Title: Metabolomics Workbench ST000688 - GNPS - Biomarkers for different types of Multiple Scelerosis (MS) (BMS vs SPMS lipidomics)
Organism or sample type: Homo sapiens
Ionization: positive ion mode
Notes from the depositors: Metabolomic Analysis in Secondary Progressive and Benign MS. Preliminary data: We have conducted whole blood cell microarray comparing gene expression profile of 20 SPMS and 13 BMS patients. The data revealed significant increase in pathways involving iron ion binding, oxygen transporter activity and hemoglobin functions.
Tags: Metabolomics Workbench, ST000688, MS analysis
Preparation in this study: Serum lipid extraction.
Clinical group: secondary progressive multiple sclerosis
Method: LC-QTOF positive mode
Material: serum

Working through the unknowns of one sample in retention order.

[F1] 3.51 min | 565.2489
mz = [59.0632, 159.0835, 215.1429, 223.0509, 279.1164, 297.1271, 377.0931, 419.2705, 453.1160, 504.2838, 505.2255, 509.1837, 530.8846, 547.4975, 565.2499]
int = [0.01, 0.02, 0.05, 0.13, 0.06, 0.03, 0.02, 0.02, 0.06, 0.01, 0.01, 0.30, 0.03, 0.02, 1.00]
ann = ["", "", "C15H19O+", "", "C22H15+", "C22H17O+", "C15H23O7P2+", "C25H40O3P+", "", "", "C27H39O5P2+ loss of C2H4O2", "C25H35O7P2+ loss of C4H8", "", "", "precursor"]
Tentative composition C29H43O7P2+.

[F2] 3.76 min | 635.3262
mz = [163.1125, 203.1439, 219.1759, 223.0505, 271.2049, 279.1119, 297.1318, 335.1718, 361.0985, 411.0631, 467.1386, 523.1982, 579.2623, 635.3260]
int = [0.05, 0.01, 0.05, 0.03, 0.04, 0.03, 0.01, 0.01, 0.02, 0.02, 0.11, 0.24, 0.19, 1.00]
Mass differences fit C4H8 to 579.2623. Low-mass fragments fit 163.1125 C11H15O+. No confident formula. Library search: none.

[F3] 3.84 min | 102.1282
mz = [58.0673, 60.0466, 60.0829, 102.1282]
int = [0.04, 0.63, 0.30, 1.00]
Tentative composition C6H16N+.

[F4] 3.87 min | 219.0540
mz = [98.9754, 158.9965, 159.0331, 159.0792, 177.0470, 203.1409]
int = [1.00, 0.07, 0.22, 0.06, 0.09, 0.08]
Likely metal adduct ion.

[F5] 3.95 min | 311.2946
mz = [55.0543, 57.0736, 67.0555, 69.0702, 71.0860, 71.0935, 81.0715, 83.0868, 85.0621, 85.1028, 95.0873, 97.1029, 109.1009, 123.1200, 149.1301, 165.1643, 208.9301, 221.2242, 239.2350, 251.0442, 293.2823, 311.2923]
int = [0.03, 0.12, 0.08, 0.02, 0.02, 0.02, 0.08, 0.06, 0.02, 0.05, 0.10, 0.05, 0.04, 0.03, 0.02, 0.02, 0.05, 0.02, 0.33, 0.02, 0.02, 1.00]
Ion formula C20H39O2+; adduct and structure open. This scan alone may not settle the call.

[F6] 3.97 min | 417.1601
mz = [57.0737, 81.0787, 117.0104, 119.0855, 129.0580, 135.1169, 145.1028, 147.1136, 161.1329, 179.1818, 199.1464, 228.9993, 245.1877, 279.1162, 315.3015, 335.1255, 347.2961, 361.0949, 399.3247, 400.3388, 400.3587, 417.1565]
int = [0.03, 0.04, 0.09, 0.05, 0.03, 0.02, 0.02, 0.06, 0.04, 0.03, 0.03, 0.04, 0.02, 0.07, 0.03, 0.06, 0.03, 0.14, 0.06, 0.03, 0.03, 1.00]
Low-mass fragments fit 161.1329 C12H17+, 135.1169 C10H15+, 119.0855 C9H11+. No confident formula. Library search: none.

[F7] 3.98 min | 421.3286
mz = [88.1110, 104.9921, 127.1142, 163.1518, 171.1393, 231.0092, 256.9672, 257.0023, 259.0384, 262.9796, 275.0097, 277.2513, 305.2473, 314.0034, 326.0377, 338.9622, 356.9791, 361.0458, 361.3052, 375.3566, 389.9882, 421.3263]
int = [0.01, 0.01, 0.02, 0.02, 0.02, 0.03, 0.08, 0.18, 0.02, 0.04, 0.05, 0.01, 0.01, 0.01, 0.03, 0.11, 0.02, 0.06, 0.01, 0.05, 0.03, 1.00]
Tentative composition C24H46NaO4+. Another ion of the same compound would help confirm this.

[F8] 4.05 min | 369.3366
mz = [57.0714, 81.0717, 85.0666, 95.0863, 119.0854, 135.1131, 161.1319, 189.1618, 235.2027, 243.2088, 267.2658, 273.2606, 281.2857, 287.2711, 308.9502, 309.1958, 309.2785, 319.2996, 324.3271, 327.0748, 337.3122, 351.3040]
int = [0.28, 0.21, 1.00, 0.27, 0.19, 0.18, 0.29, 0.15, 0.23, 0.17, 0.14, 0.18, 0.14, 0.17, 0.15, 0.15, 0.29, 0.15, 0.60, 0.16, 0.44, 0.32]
Tentative composition C23H45O3+. This scan alone may not settle the call.

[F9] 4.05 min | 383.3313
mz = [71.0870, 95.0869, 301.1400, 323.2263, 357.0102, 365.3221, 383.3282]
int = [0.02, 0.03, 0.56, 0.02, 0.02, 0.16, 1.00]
Tentative composition C27H43O+. This spectrum alone may not be enough to confirm it.

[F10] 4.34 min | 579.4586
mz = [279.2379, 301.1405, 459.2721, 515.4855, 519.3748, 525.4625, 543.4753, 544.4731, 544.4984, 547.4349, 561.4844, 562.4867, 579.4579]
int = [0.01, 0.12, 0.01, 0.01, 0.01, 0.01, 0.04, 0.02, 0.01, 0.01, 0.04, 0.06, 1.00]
Tentative composition C33H64NaO6+. Another ion of the same compound would help confirm this.

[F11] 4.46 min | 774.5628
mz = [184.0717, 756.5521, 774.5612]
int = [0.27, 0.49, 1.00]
ann = ["C9H12O4+•", "C42H79NO8P+ loss of H2O", "precursor"]
C42H81NO9P+; most likely C42H80NO9P as [M+H]+. No structure assigned. Class: Glycerophospholipids.

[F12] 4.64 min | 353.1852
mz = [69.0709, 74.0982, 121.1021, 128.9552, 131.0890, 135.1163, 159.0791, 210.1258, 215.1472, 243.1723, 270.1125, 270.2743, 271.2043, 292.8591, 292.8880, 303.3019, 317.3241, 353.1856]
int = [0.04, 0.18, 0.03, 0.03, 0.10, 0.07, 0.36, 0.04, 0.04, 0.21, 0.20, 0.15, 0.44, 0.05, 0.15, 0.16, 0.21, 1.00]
C21H25N2O3+; most likely C21H24N2O3 as [M+H]+. No structure assigned.

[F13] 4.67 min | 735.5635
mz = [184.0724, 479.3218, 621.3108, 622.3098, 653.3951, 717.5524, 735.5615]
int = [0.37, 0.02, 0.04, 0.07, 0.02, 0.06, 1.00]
Mass differences fit H2O to 717.5524. Formula candidates: C39H80N2O8P+ (score 0.40, explains 56%). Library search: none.

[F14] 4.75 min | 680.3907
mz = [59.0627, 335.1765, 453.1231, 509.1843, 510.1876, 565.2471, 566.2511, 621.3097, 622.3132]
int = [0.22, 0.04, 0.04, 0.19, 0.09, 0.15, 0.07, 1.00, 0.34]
Formula candidates: C36H59NO9P+ (score 0.17, explains 78%). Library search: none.

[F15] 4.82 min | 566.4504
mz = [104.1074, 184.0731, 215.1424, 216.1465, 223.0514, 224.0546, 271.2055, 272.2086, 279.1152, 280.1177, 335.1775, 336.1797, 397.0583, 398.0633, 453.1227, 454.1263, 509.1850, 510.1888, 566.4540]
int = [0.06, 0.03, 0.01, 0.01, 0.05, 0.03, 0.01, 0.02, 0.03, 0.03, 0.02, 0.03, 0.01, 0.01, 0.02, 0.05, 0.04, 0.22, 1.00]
Tentative composition C30H65NO6P+.
